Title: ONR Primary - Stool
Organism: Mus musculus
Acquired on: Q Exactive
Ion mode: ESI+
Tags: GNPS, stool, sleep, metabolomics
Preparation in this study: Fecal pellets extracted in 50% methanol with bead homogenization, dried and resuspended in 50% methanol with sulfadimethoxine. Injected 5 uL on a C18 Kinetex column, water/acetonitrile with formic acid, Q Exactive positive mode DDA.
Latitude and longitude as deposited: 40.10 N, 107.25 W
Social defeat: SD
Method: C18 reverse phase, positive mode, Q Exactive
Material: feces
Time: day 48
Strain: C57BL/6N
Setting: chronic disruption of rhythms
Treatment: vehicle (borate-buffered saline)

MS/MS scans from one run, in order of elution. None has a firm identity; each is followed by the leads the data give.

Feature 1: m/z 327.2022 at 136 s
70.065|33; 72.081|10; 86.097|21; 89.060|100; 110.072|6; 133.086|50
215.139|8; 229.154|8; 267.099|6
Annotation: Candidate ion formulas, none certain: C15H27N4O4+ (94% of fragment height). If right, neutral C15H26N4O4, [M+H]+. Assuming C15H27N4O4+: assigned ions: 229.154 C11H21N2O3+, 215.139 C10H19N2O3+, 110.072 C5H8N3+, 86.097 C5H12N+, 72.081 C4H10N+, 70.065 C4H8N+. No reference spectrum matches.

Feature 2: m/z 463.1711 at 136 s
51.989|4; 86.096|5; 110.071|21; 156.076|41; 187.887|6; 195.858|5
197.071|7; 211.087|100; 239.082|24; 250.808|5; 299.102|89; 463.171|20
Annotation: Small ions: 156.076 C6H10N3O2+, 86.096 C5H12N+. No confident formula. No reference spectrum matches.

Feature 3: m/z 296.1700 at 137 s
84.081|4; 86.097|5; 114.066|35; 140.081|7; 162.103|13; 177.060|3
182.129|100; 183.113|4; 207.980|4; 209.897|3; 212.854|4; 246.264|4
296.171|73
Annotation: Small ions: 162.103 C9H12N3+, 140.081 C6H10N3O+, 114.066 C4H8N3O+, 86.097 C5H12N+. No confident formula. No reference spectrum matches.

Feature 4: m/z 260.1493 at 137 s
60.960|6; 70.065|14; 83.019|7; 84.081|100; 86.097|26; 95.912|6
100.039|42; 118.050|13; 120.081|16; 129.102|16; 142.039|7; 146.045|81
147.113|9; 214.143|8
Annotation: Best ion formula, uncertain: C12H22NO5+.
Peak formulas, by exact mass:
- m/z 214.143 C11H20NO3+ loss of CH2O2
- m/z 146.045 C5H8NO4+
- m/z 120.081 C8H10N+
- m/z 118.050 C4H8NO3+
- m/z 100.039 C4H6NO2+
- m/z 86.097 C5H12N+
- m/z 84.081 C5H10N+
- m/z 70.065 C4H8N+

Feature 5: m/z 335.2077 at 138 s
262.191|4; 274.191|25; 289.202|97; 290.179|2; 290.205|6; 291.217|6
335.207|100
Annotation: Mass differences fit CH2O2 to 289.202. Candidate ion formulas, none certain: C17H27N4O3+ (82% of fragment height). If right, neutral C17H26N4O3, [M+H]+. Assuming C17H27N4O3+: main product ions: 291.217 C16H27N4O+, 289.202 C16H25N4O+, 274.191 C16H24N3O+, 262.191 C15H24N3O+. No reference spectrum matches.

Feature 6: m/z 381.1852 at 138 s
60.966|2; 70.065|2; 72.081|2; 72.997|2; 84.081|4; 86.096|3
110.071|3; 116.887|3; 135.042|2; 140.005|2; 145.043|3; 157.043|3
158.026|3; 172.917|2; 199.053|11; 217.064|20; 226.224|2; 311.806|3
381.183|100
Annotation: Small ions: 110.071 C5H8N3+, 86.096 C5H12N+, 84.081 C5H10N+, 72.081 C4H10N+, 70.065 C4H8N+. No confident formula. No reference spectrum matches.

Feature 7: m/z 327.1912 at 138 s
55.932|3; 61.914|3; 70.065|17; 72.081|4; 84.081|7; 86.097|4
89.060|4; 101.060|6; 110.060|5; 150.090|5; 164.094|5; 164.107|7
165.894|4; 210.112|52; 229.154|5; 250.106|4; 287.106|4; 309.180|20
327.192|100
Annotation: Mass differences fit H2O to 309.180. Candidate ion formulas, none certain: C16H27N2O5+ (80% of fragment height). If right, neutral C16H26N2O5, [M+H]+. Assuming C16H27N2O5+: fragments: 309.180 C16H25N2O4+, 250.106 C13H16NO4+, 229.154 C11H21N2O3+, 210.112 C11H16NO3+, 164.107 C10H14NO+, 150.090 C9H12NO+, 110.060 C6H8NO+, 101.060 C5H9O2+, 89.060 C4H9O2+, 86.097 C5H12N+, 84.081 C5H10N+, 72.081 C4H10N+, 70.065 C4H8N+. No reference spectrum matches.

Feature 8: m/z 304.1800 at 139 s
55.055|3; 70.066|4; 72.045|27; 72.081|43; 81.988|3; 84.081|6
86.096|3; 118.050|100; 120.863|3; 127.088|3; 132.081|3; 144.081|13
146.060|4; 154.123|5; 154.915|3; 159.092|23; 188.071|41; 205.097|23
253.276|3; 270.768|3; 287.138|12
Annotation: Small ions: 159.092 C10H11N2+, 144.081 C10H10N+, 84.081 C5H10N+, 72.081 C4H10N+, 72.045 C3H6NO+. No confident formula. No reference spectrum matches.

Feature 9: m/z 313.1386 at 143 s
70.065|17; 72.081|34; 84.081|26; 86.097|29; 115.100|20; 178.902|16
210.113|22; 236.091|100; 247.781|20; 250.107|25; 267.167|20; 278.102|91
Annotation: Best ion formula, uncertain: C14H21N2O6+. This scan alone may not settle the call.
Peak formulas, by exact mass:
- m/z 278.102 C14H16NO5+ loss of H2O + NH3
- m/z 250.107 C13H16NO4+ loss of CH5NO2
- m/z 236.091 C12H14NO4+ loss of C2H7NO2
- m/z 210.113 C11H16NO3+
- m/z 86.097 C5H12N+
- m/z 84.081 C5H10N+
- m/z 72.081 C4H10N+
- m/z 70.065 C4H8N+

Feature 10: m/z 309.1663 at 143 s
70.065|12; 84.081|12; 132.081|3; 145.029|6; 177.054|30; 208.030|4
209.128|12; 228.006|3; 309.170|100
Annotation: Small ions: 84.081 C5H10N+, 70.065 C4H8N+. No confident formula. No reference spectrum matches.

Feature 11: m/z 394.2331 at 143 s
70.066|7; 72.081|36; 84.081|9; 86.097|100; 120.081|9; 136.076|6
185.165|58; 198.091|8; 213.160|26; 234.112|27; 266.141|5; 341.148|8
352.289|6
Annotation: [M+H]+ of C20H31N3O5; a weak lead is Leu-Val-Tyr, CC(C)CC(N)C(=O)NC(C(=O)NC(Cc1ccc(O)cc1)C(=O)O)C(C)C or something close to it. Class: Polypeptides.
Structure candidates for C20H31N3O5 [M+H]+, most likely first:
- 0.41 Leu-Val-Tyr, CC(C)CC(N)C(=O)NC(C(=O)NC(Cc1ccc(O)cc1)C(=O)O)C(C)C
- 0.12 Ile-Val-Tyr, CCC(C)C(N)C(=O)NC(C(=O)NC(Cc1ccc(O)cc1)C(=O)O)C(C)C
- 0.47 none of these
Peak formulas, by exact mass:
- m/z 234.112 C13H16NO3+
- m/z 213.160 C11H21N2O2+
- m/z 198.091 C13H12NO+
- m/z 185.165 C10H21N2O+
- m/z 136.076 C8H10NO+
- m/z 120.081 C8H10N+
- m/z 86.097 C5H12N+
- m/z 84.081 C5H10N+
- m/z 72.081 C4H10N+
- m/z 70.066 C4H8N+

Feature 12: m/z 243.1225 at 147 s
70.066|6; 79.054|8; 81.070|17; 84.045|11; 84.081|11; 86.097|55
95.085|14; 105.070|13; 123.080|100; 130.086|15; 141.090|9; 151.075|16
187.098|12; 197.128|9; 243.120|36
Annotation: Mass differences fit C6H10O5 to 81.070. Small ions: 123.080 C8H11O+, 105.070 C8H9+, 95.085 C7H11+, 86.097 C5H12N+, 84.081 C5H10N+, 84.045 C4H6NO+, 81.070 C6H9+, 79.054 C6H7+, 70.066 C4H8N+. No confident formula. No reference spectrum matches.

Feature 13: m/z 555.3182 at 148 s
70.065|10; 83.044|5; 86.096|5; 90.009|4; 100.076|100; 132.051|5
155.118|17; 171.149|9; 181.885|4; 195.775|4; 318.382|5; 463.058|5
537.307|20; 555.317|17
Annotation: C30H43N4O6+; most likely C30H42N4O6 as [M+H]+. No structure assigned. This scan alone may not settle the call.
Peak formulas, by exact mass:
- m/z 555.317 precursor
- m/z 537.307 C30H41N4O5+ loss of H2O
- m/z 171.149 C9H19N2O+
- m/z 155.118 C8H15N2O+
- m/z 100.076 C5H10NO+
- m/z 90.009 C4N3+
- m/z 86.096 C5H12N+
- m/z 70.065 C4H8N+

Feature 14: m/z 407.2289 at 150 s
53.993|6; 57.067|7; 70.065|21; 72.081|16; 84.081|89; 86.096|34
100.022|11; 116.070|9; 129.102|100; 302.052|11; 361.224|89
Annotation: Mass differences fit CH2O2 to 361.224. Candidate ion formulas, none certain: C20H31N4O5+ (80% of fragment height). If right, neutral C20H30N4O5, [M+H]+. Assuming C20H31N4O5+: fragment formulas: 361.224 C19H29N4O3+, 129.102 C6H13N2O+, 116.070 C5H10NO2+, 86.096 C5H12N+, 84.081 C5H10N+, 72.081 C4H10N+, 70.065 C4H8N+. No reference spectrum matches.

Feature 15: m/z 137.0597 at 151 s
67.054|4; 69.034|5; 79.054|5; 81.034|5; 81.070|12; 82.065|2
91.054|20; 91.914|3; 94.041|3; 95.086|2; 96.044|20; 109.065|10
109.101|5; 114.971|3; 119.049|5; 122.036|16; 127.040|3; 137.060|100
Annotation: The ion is C8H9O2+.
Peak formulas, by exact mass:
- m/z 137.060 precursor
- m/z 122.036 C7H6O2+•
- m/z 119.049 C8H7O+ loss of H2O
- m/z 109.065 C7H9O+ loss of CO
- m/z 94.041 C6H6O+•
- m/z 91.054 C7H7+ loss of CH2O2
- m/z 81.070 C6H9+ loss of C2O2
- m/z 81.034 C5H5O+ loss of C3H4O
- m/z 79.054 C6H7+ loss of C2H2O2
- m/z 69.034 C4H5O+ loss of C4H4O
- m/z 67.054 C5H7+ loss of C3H2O2

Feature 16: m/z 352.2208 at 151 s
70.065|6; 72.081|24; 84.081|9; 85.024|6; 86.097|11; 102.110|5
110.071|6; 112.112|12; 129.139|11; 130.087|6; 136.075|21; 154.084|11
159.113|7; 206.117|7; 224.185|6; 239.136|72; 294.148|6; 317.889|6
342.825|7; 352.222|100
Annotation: Best ion formula, uncertain: C16H31N3NaO4+.
Peak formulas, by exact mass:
- m/z 352.222 precursor
- m/z 239.136 C10H20N2NaO3+
- m/z 159.113 C7H15N2O2+
- m/z 154.084 C6H13NNaO2+
- m/z 136.075 C8H10NO+
- m/z 130.087 C6H12NO2+
- m/z 129.139 C7H17N2+
- m/z 112.112 C7H14N+
- m/z 110.071 C5H8N3+
- m/z 86.097 C5H12N+
- m/z 84.081 C5H10N+
- m/z 72.081 C4H10N+
- m/z 70.065 C4H8N+

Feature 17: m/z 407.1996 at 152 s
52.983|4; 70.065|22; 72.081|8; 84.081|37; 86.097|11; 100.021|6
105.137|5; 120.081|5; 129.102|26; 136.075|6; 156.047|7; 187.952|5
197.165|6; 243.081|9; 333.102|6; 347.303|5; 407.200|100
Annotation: Candidate ion formulas, none certain: C21H31N2O4S+ (76% of fragment height). If right, neutral C21H30N2O4S, [M+H]+. Assuming C21H31N2O4S+: peaks explained: 243.081 C10H15N2O3S+, 197.165 C11H21N2O+, 156.047 C7H10NOS+, 136.075 C8H10NO+, 129.102 C6H13N2O+, 120.081 C8H10N+, 100.021 C4H6NS+, 86.097 C5H12N+, 84.081 C5H10N+, 72.081 C4H10N+, 70.065 C4H8N+. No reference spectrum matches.

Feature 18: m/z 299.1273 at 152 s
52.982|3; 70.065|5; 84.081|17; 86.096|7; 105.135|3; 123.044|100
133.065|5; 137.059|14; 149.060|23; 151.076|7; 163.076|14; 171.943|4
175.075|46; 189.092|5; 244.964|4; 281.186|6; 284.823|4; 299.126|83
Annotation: Small ions: 151.076 C9H11O2+, 123.044 C7H7O2+, 86.096 C5H12N+, 84.081 C5H10N+. No confident formula. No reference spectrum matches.

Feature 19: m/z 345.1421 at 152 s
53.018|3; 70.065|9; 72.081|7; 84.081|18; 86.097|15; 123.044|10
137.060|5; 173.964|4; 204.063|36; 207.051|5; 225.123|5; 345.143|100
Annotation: Best ion formula, uncertain: C16H22N2NaO5+. This scan alone may not settle the call.
Peak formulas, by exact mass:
- m/z 345.143 precursor
- m/z 225.123 C11H17N2O3+
- m/z 204.063 C9H11NNaO3+
- m/z 137.060 C8H9O2+
- m/z 123.044 C7H7O2+
- m/z 86.097 C5H12N+
- m/z 84.081 C5H10N+
- m/z 72.081 C4H10N+
- m/z 70.065 C4H8N+

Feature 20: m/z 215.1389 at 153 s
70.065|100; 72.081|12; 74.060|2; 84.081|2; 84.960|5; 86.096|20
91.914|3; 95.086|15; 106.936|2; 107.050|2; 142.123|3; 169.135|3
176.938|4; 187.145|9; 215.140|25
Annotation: C10H19N2O3+; most likely C10H18N2O3 as [M+H]+. No structure assigned. Class: Carboxylic acids and derivatives. This scan alone may not settle the call.
Structure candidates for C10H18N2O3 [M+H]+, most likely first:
- 0.10 H-Pro-Val-OH, CC(C)C(NC(=O)C1CCCN1)C(=O)O
- 0.90 none of these
Peak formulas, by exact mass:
- m/z 215.140 precursor
- m/z 187.145 C9H19N2O2+ loss of CO
- m/z 95.086 C7H11+
- m/z 86.096 C5H12N+
- m/z 72.081 C4H10N+
- m/z 70.065 C4H8N+

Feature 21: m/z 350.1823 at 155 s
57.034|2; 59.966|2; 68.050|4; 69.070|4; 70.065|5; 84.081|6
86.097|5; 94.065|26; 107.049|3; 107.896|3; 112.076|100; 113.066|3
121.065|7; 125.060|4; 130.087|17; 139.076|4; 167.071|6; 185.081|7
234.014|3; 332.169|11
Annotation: Small ions: 130.087 C6H12NO2+, 121.065 C8H9O+, 112.076 C6H10NO+, 94.065 C6H8N+, 86.097 C5H12N+, 84.081 C5H10N+. No confident formula. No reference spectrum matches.

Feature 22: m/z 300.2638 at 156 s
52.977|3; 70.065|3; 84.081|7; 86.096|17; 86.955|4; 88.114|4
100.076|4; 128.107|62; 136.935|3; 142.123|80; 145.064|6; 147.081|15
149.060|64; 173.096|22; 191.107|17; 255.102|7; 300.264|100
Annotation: The ion is C16H34N3O2+. This scan alone may not settle the call.
Peak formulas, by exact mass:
- m/z 300.264 precursor
- m/z 149.060 C9H9O2+
- m/z 147.081 C10H11O+
- m/z 145.064 C10H9O+
- m/z 142.123 C8H16NO+
- m/z 128.107 C7H14NO+
- m/z 100.076 C5H10NO+
- m/z 86.096 C5H12N+
- m/z 84.081 C5H10N+
